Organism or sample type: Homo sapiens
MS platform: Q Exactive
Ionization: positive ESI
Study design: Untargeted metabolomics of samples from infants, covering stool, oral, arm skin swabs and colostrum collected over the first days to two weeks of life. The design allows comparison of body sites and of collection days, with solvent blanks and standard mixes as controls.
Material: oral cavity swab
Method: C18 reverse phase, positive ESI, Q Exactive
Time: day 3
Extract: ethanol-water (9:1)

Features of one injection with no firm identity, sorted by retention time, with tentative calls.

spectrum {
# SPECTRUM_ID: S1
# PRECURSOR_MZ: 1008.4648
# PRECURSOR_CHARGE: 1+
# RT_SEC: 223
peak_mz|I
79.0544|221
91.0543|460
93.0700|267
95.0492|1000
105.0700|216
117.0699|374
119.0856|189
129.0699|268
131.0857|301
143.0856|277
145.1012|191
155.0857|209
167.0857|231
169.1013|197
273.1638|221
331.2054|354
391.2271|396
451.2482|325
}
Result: Fragments with one fitting formula: 169.1013 C13H13+, 155.0857 C12H11+, 145.1012 C11H13+, 143.0856 C11H11+, 131.0857 C10H11+, 129.0699 C10H9+, 119.0856 C9H11+, 117.0699 C9H9+, 105.0700 C8H9+, 95.0492 C6H7O+, 93.0700 C7H9+, 91.0543 C7H7+, 79.0544 C6H7+. Possible markers: 91.0543 (benzyl or tropylium). No confident formula. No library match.

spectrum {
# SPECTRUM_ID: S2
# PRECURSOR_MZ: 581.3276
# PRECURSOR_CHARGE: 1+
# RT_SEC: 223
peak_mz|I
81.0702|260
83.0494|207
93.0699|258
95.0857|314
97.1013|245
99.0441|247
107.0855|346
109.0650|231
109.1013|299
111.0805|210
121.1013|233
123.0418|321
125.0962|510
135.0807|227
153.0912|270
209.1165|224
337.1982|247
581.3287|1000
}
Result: Tentative composition C29H50NaO10+. This ion alone may not settle the call. Confidence 0.53.
Annotated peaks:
- 81.0702 = C6H9+
- 83.0494 = C5H7O+
- 93.0699 = C7H9+
- 95.0857 = C7H11+
- 97.1013 = C7H13+
- 99.0441 = C5H7O2+
- 107.0855 = C8H11+
- 109.0650 = C7H9O+
- 109.1013 = C8H13+
- 111.0805 = C7H11O+
- 121.1013 = C9H13+
- 123.0418 = C5H8NaO2+
- 125.0962 = C8H13O+
- 135.0807 = C9H11O+
- 153.0912 = C9H13O2+
- 209.1165 = C12H17O3+
- 337.1982 = C17H30NaO5+
- 581.3287 = C29H50NaO10+ precursor

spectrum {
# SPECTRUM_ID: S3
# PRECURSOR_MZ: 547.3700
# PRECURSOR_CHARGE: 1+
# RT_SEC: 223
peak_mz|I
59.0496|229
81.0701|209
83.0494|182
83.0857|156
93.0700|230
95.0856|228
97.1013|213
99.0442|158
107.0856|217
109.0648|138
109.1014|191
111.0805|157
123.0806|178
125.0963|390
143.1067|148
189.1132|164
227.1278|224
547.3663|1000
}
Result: Fragments with one fitting formula: 125.0963 C8H13O+, 111.0805 C7H11O+, 109.1014 C8H13+, 107.0856 C8H11+, 99.0442 C5H7O2+, 97.1013 C7H13+, 95.0856 C7H11+, 93.0700 C7H9+, 83.0857 C6H11+, 83.0494 C5H7O+, 81.0701 C6H9+, 59.0496 C3H7O+. No confident formula. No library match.

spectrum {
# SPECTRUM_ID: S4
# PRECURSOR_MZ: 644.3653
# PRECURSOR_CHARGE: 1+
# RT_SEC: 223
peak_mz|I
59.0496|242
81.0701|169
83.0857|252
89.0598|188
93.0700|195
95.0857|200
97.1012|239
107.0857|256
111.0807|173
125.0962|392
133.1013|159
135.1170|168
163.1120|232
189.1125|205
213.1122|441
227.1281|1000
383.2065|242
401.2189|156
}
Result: Fragments with one fitting formula: 163.1120 C11H15O+, 135.1170 C10H15+, 133.1013 C10H13+, 125.0962 C8H13O+, 111.0807 C7H11O+, 107.0857 C8H11+, 97.1012 C7H13+, 95.0857 C7H11+, 93.0700 C7H9+, 89.0598 C4H9O2+, 83.0857 C6H11+, 81.0701 C6H9+, 59.0496 C3H7O+. Possible markers: 89.0598 (polyethylene glycol unit). Candidate ion formulas, none certain: C32H54NO12+ 0.41. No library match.

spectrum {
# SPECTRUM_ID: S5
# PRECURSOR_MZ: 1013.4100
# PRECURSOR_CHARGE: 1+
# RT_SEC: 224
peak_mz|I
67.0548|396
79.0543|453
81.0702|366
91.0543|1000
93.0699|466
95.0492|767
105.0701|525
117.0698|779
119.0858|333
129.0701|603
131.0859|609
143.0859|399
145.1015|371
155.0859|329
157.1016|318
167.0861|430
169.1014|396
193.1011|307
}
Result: Fragments with one fitting formula: 169.1014 C13H13+, 157.1016 C12H13+, 155.0859 C12H11+, 145.1015 C11H13+, 143.0859 C11H11+, 131.0859 C10H11+, 129.0701 C10H9+, 119.0858 C9H11+, 117.0698 C9H9+, 105.0701 C8H9+, 95.0492 C6H7O+, 93.0699 C7H9+, 91.0543 C7H7+, 81.0702 C6H9+, 79.0543 C6H7+, 67.0548 C5H7+. Possible markers: 91.0543 (benzyl or tropylium). No confident formula. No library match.

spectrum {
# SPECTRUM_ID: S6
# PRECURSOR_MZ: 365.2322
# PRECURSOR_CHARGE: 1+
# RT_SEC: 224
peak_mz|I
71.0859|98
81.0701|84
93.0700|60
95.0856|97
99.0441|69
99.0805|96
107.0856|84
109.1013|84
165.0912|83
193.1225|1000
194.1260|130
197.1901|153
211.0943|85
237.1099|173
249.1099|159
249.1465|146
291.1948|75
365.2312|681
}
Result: Composition C21H33O5+; not identified further. This scan alone may not settle the call. Confidence 0.91.
Annotated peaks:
- 71.0859 = C5H11+
- 81.0701 = C6H9+
- 93.0700 = C7H9+
- 95.0856 = C7H11+
- 99.0441 = C5H7O2+
- 99.0805 = C6H11O+
- 107.0856 = C8H11+
- 109.1013 = C8H13+
- 165.0912 = C10H13O2+
- 193.1225 = C12H17O2+ loss of C9H16O3
- 197.1901 = C13H25O+ loss of C8H8O4
- 291.1948 = C18H27O3+ loss of C3H6O2
- 365.2312 = C21H33O5+ precursor

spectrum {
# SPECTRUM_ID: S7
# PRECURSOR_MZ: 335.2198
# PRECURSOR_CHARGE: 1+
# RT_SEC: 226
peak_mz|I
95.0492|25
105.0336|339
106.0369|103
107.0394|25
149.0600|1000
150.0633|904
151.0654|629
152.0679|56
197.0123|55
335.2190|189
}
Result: Composition C18H32NaO4+; not identified further. This scan alone may not settle the call. Much of the strong signal is not assigned to this ion.

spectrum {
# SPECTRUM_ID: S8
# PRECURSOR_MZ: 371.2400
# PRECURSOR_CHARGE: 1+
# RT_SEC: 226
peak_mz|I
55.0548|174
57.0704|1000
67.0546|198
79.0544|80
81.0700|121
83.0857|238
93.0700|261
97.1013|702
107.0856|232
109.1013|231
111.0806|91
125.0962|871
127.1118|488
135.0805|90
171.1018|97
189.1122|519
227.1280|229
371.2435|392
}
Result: Tentative composition C20H35O6+. Confidence 0.88.
Annotated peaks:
- 55.0548 = C4H7+
- 57.0704 = C4H9+
- 67.0546 = C5H7+
- 79.0544 = C6H7+
- 81.0700 = C6H9+
- 83.0857 = C6H11+
- 93.0700 = C7H9+
- 97.1013 = C7H13+
- 107.0856 = C8H11+
- 109.1013 = C8H13+
- 111.0806 = C7H11O+
- 125.0962 = C8H13O+
- 127.1118 = C8H15O+
- 135.0805 = C9H11O+
- 171.1018 = C9H15O3+
- 189.1122 = C9H17O4+ loss of C11H18O2
- 227.1280 = C12H19O4+ loss of C8H16O2
- 371.2435 = C20H35O6+ precursor

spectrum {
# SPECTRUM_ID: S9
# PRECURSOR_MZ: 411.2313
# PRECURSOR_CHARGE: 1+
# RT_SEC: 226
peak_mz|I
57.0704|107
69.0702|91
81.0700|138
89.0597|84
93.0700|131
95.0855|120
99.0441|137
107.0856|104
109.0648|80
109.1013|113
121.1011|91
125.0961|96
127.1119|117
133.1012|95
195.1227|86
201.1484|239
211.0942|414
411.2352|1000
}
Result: Fragments with one fitting formula: 133.1012 C10H13+, 127.1119 C8H15O+, 125.0961 C8H13O+, 121.1011 C9H13+, 109.1013 C8H13+, 109.0648 C7H9O+, 107.0856 C8H11+, 99.0441 C5H7O2+, 95.0855 C7H11+, 93.0700 C7H9+, 89.0597 C4H9O2+, 81.0700 C6H9+, 69.0702 C5H9+, 57.0704 C4H9+. Possible markers: 89.0597 (polyethylene glycol unit). No confident formula. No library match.

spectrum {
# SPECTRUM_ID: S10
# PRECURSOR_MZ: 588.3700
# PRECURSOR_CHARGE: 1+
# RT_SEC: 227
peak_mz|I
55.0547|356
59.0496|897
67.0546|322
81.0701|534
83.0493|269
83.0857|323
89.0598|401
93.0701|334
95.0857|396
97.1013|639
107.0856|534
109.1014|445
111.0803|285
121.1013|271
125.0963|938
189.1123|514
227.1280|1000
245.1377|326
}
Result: Ion C30H54NO10+, likely [M+NH4]+ of C30H50O10; structure open. Confidence 0.86.
Annotated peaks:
- 55.0547 = C4H7+
- 59.0496 = C3H7O+
- 67.0546 = C5H7+
- 81.0701 = C6H9+
- 83.0493 = C5H7O+
- 83.0857 = C6H11+
- 89.0598 = C4H9O2+
- 93.0701 = C7H9+
- 95.0857 = C7H11+
- 97.1013 = C7H13+
- 107.0856 = C8H11+
- 109.1014 = C8H13+
- 111.0803 = C7H11O+
- 121.1013 = C9H13+
- 125.0963 = C8H13O+
- 189.1123 = C9H17O4+
- 227.1280 = C12H19O4+
- 245.1377 = C12H21O5+

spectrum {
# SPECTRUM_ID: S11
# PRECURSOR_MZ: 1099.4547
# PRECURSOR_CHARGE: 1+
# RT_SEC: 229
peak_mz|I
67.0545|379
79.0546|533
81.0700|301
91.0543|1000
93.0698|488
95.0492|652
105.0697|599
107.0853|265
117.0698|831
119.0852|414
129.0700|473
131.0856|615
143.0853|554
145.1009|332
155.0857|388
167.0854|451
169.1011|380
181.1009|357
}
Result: Fragments with one fitting formula: 169.1011 C13H13+, 155.0857 C12H11+, 145.1009 C11H13+, 143.0853 C11H11+, 131.0856 C10H11+, 129.0700 C10H9+, 119.0852 C9H11+, 117.0698 C9H9+, 107.0853 C8H11+, 105.0697 C8H9+, 95.0492 C6H7O+, 93.0698 C7H9+, 91.0543 C7H7+, 81.0700 C6H9+, 79.0546 C6H7+, 67.0545 C5H7+. Possible markers: 91.0543 (benzyl or tropylium). No confident formula. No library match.

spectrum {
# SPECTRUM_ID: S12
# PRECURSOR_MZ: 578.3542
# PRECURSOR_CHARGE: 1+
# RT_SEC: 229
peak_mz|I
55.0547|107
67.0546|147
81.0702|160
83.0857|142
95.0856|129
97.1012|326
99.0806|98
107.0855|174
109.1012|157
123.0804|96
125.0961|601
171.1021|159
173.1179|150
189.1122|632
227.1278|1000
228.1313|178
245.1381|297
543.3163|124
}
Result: Tentative composition C28H52NO11+. Confidence 0.57.
Annotated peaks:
- 55.0547 = C4H7+
- 67.0546 = C5H7+
- 81.0702 = C6H9+
- 83.0857 = C6H11+
- 95.0856 = C7H11+
- 97.1012 = C7H13+
- 99.0806 = C6H11O+
- 107.0855 = C8H11+
- 109.1012 = C8H13+
- 125.0961 = C8H13O+
- 171.1021 = C9H15O3+
- 173.1179 = C9H17O3+
- 189.1122 = C9H17O4+
- 227.1278 = C12H19O4+
- 245.1381 = C12H21O5+
- 543.3163 = C28H47O10+ loss of H2O + NH3

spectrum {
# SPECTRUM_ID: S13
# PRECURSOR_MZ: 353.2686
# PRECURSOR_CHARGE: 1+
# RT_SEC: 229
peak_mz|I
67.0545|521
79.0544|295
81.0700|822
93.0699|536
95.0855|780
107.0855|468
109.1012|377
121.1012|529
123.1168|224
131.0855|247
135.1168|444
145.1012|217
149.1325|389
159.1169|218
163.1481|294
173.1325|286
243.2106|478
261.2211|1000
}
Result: A weak lead: MG 18:3, C21H36O4, [M+H]+. Confidence 0.57.
Annotated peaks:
- 67.0545 = C5H7+
- 79.0544 = C6H7+
- 81.0700 = C6H9+
- 93.0699 = C7H9+
- 95.0855 = C7H11+
- 107.0855 = C8H11+
- 109.1012 = C8H13+
- 121.1012 = C9H13+
- 123.1168 = C9H15+
- 131.0855 = C10H11+
- 135.1168 = C10H15+
- 145.1012 = C11H13+
- 149.1325 = C11H17+
- 159.1169 = C12H15+ loss of C9H22O4
- 163.1481 = C12H19+ loss of C9H18O4
- 173.1325 = C13H17+ loss of C8H20O4
- 243.2106 = C18H27+ loss of C3H10O4
- 261.2211 = C18H29O+ loss of C3H8O3

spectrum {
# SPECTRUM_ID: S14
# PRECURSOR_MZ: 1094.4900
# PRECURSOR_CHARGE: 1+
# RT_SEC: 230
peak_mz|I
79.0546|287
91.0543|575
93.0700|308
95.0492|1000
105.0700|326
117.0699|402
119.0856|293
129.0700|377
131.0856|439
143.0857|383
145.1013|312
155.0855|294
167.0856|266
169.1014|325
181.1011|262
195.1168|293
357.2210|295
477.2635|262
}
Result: Fragments with one fitting formula: 169.1014 C13H13+, 155.0855 C12H11+, 145.1013 C11H13+, 143.0857 C11H11+, 131.0856 C10H11+, 129.0700 C10H9+, 119.0856 C9H11+, 117.0699 C9H9+, 105.0700 C8H9+, 95.0492 C6H7O+, 93.0700 C7H9+, 91.0543 C7H7+, 79.0546 C6H7+. Possible markers: 91.0543 (benzyl or tropylium). No confident formula. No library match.

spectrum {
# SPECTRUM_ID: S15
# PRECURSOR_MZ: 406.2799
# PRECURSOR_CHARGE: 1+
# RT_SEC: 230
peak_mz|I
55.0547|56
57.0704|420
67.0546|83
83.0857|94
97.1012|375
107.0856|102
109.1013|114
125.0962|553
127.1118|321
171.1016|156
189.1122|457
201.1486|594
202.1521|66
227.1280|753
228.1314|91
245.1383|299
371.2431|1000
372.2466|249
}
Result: Tentative composition C20H40NO7+.
Annotated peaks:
- 55.0547 = C4H7+
- 57.0704 = C4H9+
- 67.0546 = C5H7+
- 83.0857 = C6H11+
- 97.1012 = C7H13+
- 107.0856 = C8H11+
- 109.1013 = C8H13+
- 125.0962 = C8H13O+
- 127.1118 = C8H15O+
- 171.1016 = C9H15O3+
- 189.1122 = C9H17O4+
- 201.1486 = C11H21O3+
- 245.1383 = C12H21O5+ loss of C8H19NO2
- 371.2431 = C20H35O6+ loss of H2O + NH3

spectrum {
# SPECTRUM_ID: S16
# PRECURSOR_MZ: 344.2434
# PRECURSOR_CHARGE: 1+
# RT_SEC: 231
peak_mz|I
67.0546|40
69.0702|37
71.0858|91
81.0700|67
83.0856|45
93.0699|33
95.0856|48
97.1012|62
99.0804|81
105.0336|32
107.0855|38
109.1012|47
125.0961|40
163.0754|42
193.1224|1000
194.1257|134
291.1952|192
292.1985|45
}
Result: Tentative composition C18H34NO5+. Much of the strong signal is not assigned to this ion.

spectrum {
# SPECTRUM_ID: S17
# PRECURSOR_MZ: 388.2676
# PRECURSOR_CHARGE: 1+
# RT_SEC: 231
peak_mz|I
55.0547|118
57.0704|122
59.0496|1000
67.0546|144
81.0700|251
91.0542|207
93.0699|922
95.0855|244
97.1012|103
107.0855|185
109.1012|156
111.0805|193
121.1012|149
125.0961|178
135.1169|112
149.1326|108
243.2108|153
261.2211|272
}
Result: Ion C20H38NO6+, likely [M+NH4]+ of C20H34O6; structure open. Confidence 0.81.
Possible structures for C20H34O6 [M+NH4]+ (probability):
- 0.10 C=C1CC(C)C(O)C(C)C(O)C(C)C(=O)OC(C)C(C)C(O)C(C)C1=O
- 0.07 CCC1OC(=O)C(C)C(=O)C(C)C(O)C(C)CCC(=O)C(C)C(O)C1C
- 0.83 not listed
Annotated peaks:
- 55.0547 = C4H7+
- 57.0704 = C4H9+
- 59.0496 = C3H7O+
- 67.0546 = C5H7+
- 81.0700 = C6H9+
- 91.0542 = C7H7+
- 93.0699 = C7H9+
- 95.0855 = C7H11+
- 97.1012 = C7H13+
- 107.0855 = C8H11+
- 109.1012 = C8H13+
- 111.0805 = C7H11O+
- 121.1012 = C9H13+
- 125.0961 = C8H13O+
- 135.1169 = C10H15+
- 149.1326 = C11H17+
- 243.2108 = C18H27+ loss of C2H11NO6
- 261.2211 = C18H29O+ loss of C2H9NO5

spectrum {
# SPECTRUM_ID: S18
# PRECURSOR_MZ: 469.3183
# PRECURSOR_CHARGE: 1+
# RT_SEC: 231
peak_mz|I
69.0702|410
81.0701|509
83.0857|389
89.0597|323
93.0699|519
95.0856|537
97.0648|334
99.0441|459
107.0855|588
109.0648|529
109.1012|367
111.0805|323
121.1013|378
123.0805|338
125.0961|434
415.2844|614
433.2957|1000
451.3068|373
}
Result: Tentative composition C23H49O7S+. This scan alone may not settle the call. Confidence 0.73.
Possible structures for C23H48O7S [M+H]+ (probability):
- 0.30 OCCOCCOCCOCCOCCOCCOCCCCCCCCCCCS
- 0.03 CCCCCCCCCCC(S)OCCOCCOCCOCCOCCOCCO
- 0.67 not listed
Annotated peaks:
- 69.0702 = C5H9+
- 81.0701 = C6H9+
- 83.0857 = C6H11+
- 89.0597 = C4H9O2+
- 93.0699 = C7H9+
- 95.0856 = C7H11+
- 97.0648 = C6H9O+
- 99.0441 = C5H7O2+
- 107.0855 = C8H11+
- 109.0648 = C7H9O+
- 109.1012 = C8H13+
- 111.0805 = C7H11O+
- 121.1013 = C9H13+
- 125.0961 = C8H13O+
- 451.3068 = C23H47O6S+ loss of H2O

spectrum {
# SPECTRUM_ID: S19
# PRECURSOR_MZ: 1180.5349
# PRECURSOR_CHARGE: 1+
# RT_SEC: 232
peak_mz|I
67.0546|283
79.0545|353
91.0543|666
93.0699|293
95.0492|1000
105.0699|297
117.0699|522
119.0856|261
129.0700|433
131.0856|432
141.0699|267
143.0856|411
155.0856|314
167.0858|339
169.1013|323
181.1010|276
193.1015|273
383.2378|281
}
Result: Fragments with one fitting formula: 169.1013 C13H13+, 155.0856 C12H11+, 143.0856 C11H11+, 141.0699 C11H9+, 131.0856 C10H11+, 129.0700 C10H9+, 119.0856 C9H11+, 117.0699 C9H9+, 105.0699 C8H9+, 95.0492 C6H7O+, 93.0699 C7H9+, 91.0543 C7H7+, 79.0545 C6H7+, 67.0546 C5H7+. Possible markers: 91.0543 (benzyl or tropylium). No confident formula. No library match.

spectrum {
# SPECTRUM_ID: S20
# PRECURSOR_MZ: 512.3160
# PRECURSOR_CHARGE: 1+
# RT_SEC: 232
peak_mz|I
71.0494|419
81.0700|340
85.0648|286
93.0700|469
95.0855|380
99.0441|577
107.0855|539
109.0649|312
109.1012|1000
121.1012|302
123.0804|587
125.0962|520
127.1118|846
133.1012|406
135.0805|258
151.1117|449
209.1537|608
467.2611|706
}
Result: Fragments with one fitting formula: 135.0805 C9H11O+, 133.1012 C10H13+, 127.1118 C8H15O+, 125.0962 C8H13O+, 121.1012 C9H13+, 109.1012 C8H13+, 109.0649 C7H9O+, 107.0855 C8H11+, 99.0441 C5H7O2+, 95.0855 C7H11+, 93.0700 C7H9+, 85.0648 C5H9O+, 81.0700 C6H9+, 71.0494 C4H7O+. No confident formula. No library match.

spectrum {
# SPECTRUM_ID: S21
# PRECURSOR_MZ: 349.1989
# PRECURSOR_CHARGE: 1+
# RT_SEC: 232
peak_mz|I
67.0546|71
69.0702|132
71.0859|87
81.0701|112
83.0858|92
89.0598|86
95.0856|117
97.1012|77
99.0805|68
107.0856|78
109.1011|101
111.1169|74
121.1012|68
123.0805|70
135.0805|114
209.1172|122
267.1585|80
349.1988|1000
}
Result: Fragments with one fitting formula: 135.0805 C9H11O+, 121.1012 C9H13+, 111.1169 C8H15+, 109.1011 C8H13+, 107.0856 C8H11+, 99.0805 C6H11O+, 97.1012 C7H13+, 95.0856 C7H11+, 89.0598 C4H9O2+, 83.0858 C6H11+, 81.0701 C6H9+, 71.0859 C5H11+, 69.0702 C5H9+, 67.0546 C5H7+. Possible markers: 89.0598 (polyethylene glycol unit). Candidate ion formulas, none certain: C18H30NaO5+ 0.23. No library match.

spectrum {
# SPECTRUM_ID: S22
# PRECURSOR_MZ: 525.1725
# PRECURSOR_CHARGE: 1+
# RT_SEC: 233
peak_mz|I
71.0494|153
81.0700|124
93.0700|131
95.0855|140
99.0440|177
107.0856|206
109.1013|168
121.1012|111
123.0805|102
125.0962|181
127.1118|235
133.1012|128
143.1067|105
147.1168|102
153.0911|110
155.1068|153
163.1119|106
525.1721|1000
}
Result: Ion C26H30NaO10+, likely [M+Na]+ of C26H30O10; structure open. This ion alone may not settle the call. Confidence 0.73.
Annotated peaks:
- 71.0494 = C4H7O+
- 81.0700 = C6H9+
- 93.0700 = C7H9+
- 95.0855 = C7H11+
- 99.0440 = C5H7O2+
- 107.0856 = C8H11+
- 109.1013 = C8H13+
- 121.1012 = C9H13+
- 125.0962 = C8H13O+
- 127.1118 = C8H15O+
- 133.1012 = C10H13+
- 143.1067 = C8H15O2+
- 147.1168 = C11H15+
- 153.0911 = C9H13O2+
- 155.1068 = C9H15O2+
- 163.1119 = C11H15O+
- 525.1721 = C26H30NaO10+ precursor

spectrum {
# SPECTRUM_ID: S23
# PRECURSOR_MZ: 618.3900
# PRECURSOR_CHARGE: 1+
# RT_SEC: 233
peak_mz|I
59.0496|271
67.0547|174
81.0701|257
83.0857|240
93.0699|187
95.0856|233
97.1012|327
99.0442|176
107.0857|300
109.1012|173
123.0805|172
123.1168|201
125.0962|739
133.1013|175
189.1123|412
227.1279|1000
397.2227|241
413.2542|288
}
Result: Fragments with one fitting formula: 133.1013 C10H13+, 125.0962 C8H13O+, 123.1168 C9H15+, 109.1012 C8H13+, 107.0857 C8H11+, 99.0442 C5H7O2+, 97.1012 C7H13+, 95.0856 C7H11+, 93.0699 C7H9+, 83.0857 C6H11+, 81.0701 C6H9+, 67.0547 C5H7+, 59.0496 C3H7O+. No confident formula. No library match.

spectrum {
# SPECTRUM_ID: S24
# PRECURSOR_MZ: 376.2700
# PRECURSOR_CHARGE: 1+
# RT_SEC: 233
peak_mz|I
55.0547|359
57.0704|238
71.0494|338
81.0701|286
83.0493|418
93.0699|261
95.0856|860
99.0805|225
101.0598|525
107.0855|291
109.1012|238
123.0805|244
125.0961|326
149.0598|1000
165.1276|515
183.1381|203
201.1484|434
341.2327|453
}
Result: Ion C19H38NO6+, likely [M+NH4]+ of C19H34O6; structure open. Confidence 0.81.
Annotated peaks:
- 55.0547 = C4H7+
- 57.0704 = C4H9+
- 71.0494 = C4H7O+
- 81.0701 = C6H9+
- 83.0493 = C5H7O+
- 93.0699 = C7H9+
- 95.0856 = C7H11+
- 99.0805 = C6H11O+
- 101.0598 = C5H9O2+
- 107.0855 = C8H11+
- 109.1012 = C8H13+
- 125.0961 = C8H13O+
- 149.0598 = C9H9O2+
- 165.1276 = C11H17O+
- 183.1381 = C11H19O2+ loss of C8H19NO4
- 201.1484 = C11H21O3+ loss of C8H17NO3
- 341.2327 = C19H33O5+ loss of H2O + NH3

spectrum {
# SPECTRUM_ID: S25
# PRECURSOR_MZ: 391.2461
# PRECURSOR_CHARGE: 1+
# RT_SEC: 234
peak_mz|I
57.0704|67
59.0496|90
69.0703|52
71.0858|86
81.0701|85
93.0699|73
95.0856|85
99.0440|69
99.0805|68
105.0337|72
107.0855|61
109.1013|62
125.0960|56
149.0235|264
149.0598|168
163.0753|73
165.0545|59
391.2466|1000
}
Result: Ion C21H36NaO5+, likely [M+Na]+ of C21H36O5; structure open. This scan alone may not settle the call. Confidence 0.87.
Annotated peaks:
- 57.0704 = C4H9+
- 59.0496 = C3H7O+
- 69.0703 = C5H9+
- 71.0858 = C5H11+
- 81.0701 = C6H9+
- 93.0699 = C7H9+
- 95.0856 = C7H11+
- 99.0440 = C5H7O2+
- 99.0805 = C6H11O+
- 105.0337 = C7H5O+
- 107.0855 = C8H11+
- 109.1013 = C8H13+
- 125.0960 = C8H13O+
- 149.0235 = C8H5O3+
- 149.0598 = C9H9O2+
- 163.0753 = C10H11O2+
- 165.0545 = C9H9O3+
- 391.2466 = C21H36NaO5+ precursor
